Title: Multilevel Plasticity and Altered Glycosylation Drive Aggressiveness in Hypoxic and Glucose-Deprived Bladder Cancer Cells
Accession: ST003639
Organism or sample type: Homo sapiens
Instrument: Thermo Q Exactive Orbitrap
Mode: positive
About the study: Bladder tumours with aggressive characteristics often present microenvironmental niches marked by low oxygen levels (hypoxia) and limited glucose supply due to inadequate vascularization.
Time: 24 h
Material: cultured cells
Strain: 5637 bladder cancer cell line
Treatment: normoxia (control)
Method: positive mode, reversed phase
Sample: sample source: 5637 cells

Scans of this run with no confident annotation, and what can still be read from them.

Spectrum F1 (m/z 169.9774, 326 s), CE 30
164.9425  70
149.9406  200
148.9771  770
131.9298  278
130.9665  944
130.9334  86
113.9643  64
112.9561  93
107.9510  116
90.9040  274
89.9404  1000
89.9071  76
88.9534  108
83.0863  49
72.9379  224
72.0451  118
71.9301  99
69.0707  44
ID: Likely inorganic or metal-containing ion. Estimated probability 0.80.

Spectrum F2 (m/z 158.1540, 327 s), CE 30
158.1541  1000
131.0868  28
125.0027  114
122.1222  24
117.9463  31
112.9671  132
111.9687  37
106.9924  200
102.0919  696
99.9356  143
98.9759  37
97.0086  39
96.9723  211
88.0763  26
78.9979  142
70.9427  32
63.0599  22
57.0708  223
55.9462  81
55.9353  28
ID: Best ion formula, uncertain: C9H20NO+.

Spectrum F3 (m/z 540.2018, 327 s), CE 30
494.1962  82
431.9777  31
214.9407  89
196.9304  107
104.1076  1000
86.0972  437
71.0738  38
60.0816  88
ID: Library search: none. Formula: undetermined. Fragments with one fitting formula: 104.1076 C5H14NO+, 86.0972 C5H12N+, 60.0816 C3H10N+. Possible markers: 104.1076 (choline), 86.0972 (leucine or isoleucine immonium).
